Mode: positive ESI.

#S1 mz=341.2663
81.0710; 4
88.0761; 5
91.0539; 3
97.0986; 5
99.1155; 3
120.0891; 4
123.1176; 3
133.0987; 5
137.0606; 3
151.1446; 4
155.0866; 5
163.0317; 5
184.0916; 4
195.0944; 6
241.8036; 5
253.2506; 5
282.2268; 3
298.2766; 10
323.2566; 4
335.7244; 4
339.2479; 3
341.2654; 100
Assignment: Tentative composition C18H38NaO4+. This ion alone may not settle the call. Observed at 5.4 min.

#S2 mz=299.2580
81.0700; 56 C6H9+
83.0863; 29 C6H11+
95.0854; 20 C7H11+
107.0850; 26 C8H11+
109.1020; 26 C8H13+
111.1171; 20 C8H15+
123.1162; 30 C9H15+
133.0996; 13
141.1270; 100 C9H17O+
151.1479; 13 C11H19+
163.1470; 18
175.1492; 12
179.1392; 12
193.1599; 13
235.2434; 16 C17H31+
245.2252; 38
253.2516; 83
254.2542; 20
263.2359; 24
281.2430; 36
282.2793; 40
299.2567; 83 precursor
Assignment: Ion C18H35O3+, likely [M+H]+ of C18H34O3; structure open. Observed at 5.5 min.
Ranked candidates for C18H34O3 [M+H]+: 10-Oxooctadecanoic acid, CCCCCCCCC(=O)CCCCCCCCC(=O)O (0.26); FA 18:1+1O, CCCCCCCCC1OC1CCCCCCCC(=O)O (0.05); none of these (0.69)

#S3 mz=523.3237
81.0720; 2
93.0675; 2
95.0863; 7 C7H11+
109.1000; 2
121.1020; 3 C9H13+
123.1170; 2 C9H15+
133.1022; 3 C10H13+
135.1168; 2 C10H15+
168.1282; 2
217.2039; 1
242.2024; 1 C18H26+•
255.2320; 1 C16H31O2+
256.2326; 2
269.2447; 3
403.2808; 2 C23H40NaO4+
404.2875; 2
463.3040; 12 C25H44NaO6+
464.3016; 3
520.3279; 1
521.3467; 8
521.4157; 1
523.3249; 100 precursor
Assignment: Tentative composition C27H48NaO8+. This scan alone may not settle the call. Observed at 6.0 min.
Ranked candidates for C27H48O8 [M+Na]+: 2,3-diacetyloxypropyl 12-acetyloxyoctadecanoate, CCCCCCC(CCCCCCCCCCC(=O)OCC(COC(C)=O)OC(C)=O)OC(C)=O (0.28); none of these (0.72)

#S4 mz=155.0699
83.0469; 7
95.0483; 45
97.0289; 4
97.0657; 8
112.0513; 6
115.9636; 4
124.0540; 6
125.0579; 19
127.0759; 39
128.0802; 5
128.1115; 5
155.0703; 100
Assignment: Mass differences fit CO to 127.0759, C2H4O2 to 95.0483. Small ions: 127.0759 C7H11O2+, 97.0657 C6H9O+, 97.0289 C5H5O2+. Observed at 5.2 min.

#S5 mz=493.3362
227.2000; 100 C14H27O2+
228.2053; 16
255.2271; 4
Assignment: Ion C25H49O9+, likely [M+H]+ of C25H48O9; structure open. Observed at 5.5 min.
Ranked candidates for C25H48O9 [M+H]+: CCCCCCCCCCCC(=O)OCCOCCOCCOCCOCCOCCC(=O)O (0.34); CCCCCCCCCCCC(=O)OCCOCCOCCOCCOCCOCC(=O)OC (0.15); none of these (0.51)

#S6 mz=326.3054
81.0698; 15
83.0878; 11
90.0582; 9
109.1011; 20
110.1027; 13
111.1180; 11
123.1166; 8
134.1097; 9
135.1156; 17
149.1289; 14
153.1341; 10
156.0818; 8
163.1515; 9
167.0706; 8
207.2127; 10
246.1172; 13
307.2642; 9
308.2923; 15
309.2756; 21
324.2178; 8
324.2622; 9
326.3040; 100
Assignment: The ion is C20H40NO2+. Observed at 5.9 min.

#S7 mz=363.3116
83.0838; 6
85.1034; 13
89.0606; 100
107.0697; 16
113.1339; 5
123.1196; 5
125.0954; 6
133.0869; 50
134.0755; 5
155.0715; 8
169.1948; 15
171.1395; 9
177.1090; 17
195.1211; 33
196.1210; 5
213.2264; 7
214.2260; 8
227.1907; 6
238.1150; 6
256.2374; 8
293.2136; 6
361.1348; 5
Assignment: Small ions: 169.1948 C12H25+, 107.0697 C4H11O3+. Observed at 5.4 min.

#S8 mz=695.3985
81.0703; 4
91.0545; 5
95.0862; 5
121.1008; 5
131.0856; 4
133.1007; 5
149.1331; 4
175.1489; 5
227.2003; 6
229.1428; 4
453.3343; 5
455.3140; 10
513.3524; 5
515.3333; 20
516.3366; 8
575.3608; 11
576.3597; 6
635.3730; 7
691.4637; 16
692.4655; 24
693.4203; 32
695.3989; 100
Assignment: Small ions: 149.1331 C11H17+, 133.1007 C10H13+, 131.0856 C10H11+, 121.1008 C9H13+, 95.0862 C7H11+, 91.0545 C7H7+, 81.0703 C6H9+. Commonly read as 91.0545 (benzyl or tropylium), though other structures fit. Observed at 5.9 min.

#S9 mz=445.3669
89.0601; 29
95.0853; 9 C7H11+
109.1013; 8 C8H13+
122.0718; 6
123.1167; 4 C9H15+
133.0864; 19
137.0955; 15 C9H13O+
165.0906; 100 C10H13O2+
166.0935; 9
177.1127; 8
227.1988; 18
255.2306; 93
256.2331; 14
443.2965; 25
443.3384; 4
Assignment: Tentative composition C29H49O3+. Class: Prenol lipids. Observed at 5.5 min.

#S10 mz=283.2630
79.0548; 24 C6H7+
81.0697; 23 C6H9+
83.0864; 77 C6H11+
85.1018; 26 C6H13+
93.0708; 35 C7H9+
95.0849; 35 C7H11+
97.0645; 39 C6H9O+
97.1025; 55
111.0814; 23 C7H11O+
121.1028; 45
125.0959; 48 C8H13O+
135.1170; 27 C10H15+
139.1098; 42
149.1328; 49 C11H17+
153.1273; 34 C10H17O+
163.1482; 28
177.1640; 36
195.1754; 24 C13H23O+
209.1907; 30 C14H25O+
247.2411; 100
248.2454; 22
265.2489; 44
Assignment: The ion is C18H35O2+. Observed at 5.3 min.

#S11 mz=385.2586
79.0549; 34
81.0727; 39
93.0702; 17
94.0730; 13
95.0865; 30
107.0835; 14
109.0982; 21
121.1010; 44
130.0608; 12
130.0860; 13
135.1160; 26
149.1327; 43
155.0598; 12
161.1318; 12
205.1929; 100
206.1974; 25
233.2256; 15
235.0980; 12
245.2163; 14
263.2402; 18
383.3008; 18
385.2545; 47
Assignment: Tentative composition C21H37O6+. Much of the strong signal is not assigned to this ion. Observed at 5.2 min.

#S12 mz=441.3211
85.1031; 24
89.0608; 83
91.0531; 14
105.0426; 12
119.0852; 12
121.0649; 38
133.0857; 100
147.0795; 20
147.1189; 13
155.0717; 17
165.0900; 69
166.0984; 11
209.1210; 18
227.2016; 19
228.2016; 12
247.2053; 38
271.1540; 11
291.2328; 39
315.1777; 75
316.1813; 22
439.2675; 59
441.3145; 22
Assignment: Tentative composition C25H45O6+. This scan alone may not settle the call. Observed at 5.2 min.

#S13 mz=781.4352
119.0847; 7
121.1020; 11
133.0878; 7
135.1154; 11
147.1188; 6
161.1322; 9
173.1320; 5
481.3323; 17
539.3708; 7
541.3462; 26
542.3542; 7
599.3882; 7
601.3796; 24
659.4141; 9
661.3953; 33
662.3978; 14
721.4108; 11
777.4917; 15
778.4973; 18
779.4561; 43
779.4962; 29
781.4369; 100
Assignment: Small ions: 173.1320 C13H17+, 161.1322 C12H17+, 121.1020 C9H13+. Observed at 6.0 min.

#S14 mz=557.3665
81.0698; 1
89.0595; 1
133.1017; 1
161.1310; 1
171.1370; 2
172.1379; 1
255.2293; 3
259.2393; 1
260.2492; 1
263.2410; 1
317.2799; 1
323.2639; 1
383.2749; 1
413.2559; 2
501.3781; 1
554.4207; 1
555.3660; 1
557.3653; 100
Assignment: The ion is C28H54NaO9+. This scan alone may not settle the call. Observed at 6.0 min.

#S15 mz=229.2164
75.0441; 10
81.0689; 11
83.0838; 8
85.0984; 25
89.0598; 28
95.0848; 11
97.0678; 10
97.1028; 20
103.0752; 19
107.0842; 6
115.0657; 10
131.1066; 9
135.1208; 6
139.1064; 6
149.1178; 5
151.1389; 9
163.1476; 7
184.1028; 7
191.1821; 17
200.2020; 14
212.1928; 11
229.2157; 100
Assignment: The ion is C14H29O2+. Observed at 6.0 min.

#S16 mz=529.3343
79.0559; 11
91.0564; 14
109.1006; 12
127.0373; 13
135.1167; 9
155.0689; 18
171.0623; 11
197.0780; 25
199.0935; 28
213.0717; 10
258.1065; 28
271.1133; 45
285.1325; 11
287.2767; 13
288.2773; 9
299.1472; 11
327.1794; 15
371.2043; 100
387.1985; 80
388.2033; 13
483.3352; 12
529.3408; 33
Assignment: Small ions: 135.1167 C10H15+. Observed at 5.9 min.

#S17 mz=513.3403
80.0564; 4
87.0448; 5 C4H7O2+
89.0605; 3 C4H9O2+
95.0854; 4 C7H11+
103.0385; 4 C4H7O3+
123.1199; 6
133.0853; 10 C6H13O3+
137.1281; 3
139.1162; 4
143.1066; 8 C8H15O2+
205.1965; 3
227.2029; 4
255.2347; 10
283.2631; 73 C18H35O2+
284.2674; 16
333.1881; 3 C14H30NaO7+
333.2822; 7
510.3556; 3
511.3346; 4
513.3400; 100
Assignment: [M+Na]+ of C26H50O8; a weak lead is CCCCCCCCCCCCCCCC(=O)OCCOCCOCCOCCOCC(=O)O or something close to it. This ion alone may not settle the call. Observed at 6.1 min.

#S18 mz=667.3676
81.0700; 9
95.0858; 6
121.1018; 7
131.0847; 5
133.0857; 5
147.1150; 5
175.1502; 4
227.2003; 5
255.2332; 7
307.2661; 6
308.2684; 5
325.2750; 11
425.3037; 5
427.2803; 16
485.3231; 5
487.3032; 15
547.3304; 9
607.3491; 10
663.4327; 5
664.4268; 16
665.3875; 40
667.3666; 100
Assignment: Mass differences fit C2H4O2 to 607.3491, C6H12O6 to 487.3032. Small ions: 121.1018 C9H13+, 95.0858 C7H11+, 81.0700 C6H9+. Observed at 5.4 min.

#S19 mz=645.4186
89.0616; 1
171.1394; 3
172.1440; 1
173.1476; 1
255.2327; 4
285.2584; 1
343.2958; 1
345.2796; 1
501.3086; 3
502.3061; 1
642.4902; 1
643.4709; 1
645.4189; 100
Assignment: The ion is C32H62NaO11+. This scan alone may not settle the call. Observed at 5.9 min.

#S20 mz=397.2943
83.0490; 8 C5H7O+
87.0455; 8
89.0592; 19
93.0678; 21
95.0482; 11
99.0459; 15
105.0433; 11
107.0515; 13
117.0668; 11
121.0648; 55 C8H9O+
127.0745; 11
127.1436; 10
133.0877; 20
147.0731; 7
155.0698; 56 C8H11O3+
165.0897; 40
209.1117; 8
247.2037; 9
271.1544; 100 C14H23O5+
272.1602; 22
395.2319; 8
395.3032; 9
Assignment: Ion C23H41O5+, likely [M+H]+ of C23H40O5; structure open. Observed at 5.2 min.

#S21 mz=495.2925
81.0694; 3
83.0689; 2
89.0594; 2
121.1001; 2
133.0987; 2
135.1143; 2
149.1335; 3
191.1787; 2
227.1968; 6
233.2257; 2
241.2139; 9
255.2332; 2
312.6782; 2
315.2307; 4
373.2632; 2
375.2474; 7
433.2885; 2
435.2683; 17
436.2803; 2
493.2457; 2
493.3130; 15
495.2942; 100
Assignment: Tentative composition C25H44NaO8+. Observed at 5.4 min.

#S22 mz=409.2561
89.0597; 27
99.0434; 5 C5H7O2+
119.0854; 3 C9H11+
121.0541; 3
133.0865; 5
136.1226; 3
155.0678; 11 C6H12NaO3+
173.0805; 4 C8H13O4+
177.1098; 3
223.1620; 3
227.2017; 4 C14H27O2+
239.1466; 4
295.1542; 4
311.8138; 3
319.2813; 4
328.2215; 3
349.2320; 14
350.2375; 6
407.2354; 3
407.2925; 3
407.3430; 3
409.2566; 100 precursor
Assignment: Ion C21H38NaO6+, likely [M+Na]+ of C21H38O6; structure open. This scan alone may not settle the call. Observed at 5.4 min.

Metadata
Source: Homo sapiens
Mass spectrometer: maXis
Study design: Fecal samples from American Gut Project participants, a subset chosen for high or low plant consumption.
Preparation in this study: Fecal samples extracted with ethanol; C18 reversed-phase UPLC on a Bruker maXis Impact, positive-mode LC-MS/MS.
Sample metadata: extract: ethanol; material: feces; method: C18 RP-UPLC, Bruker maXis Impact, positive mode
Title: AGP high/low plant consumption subset
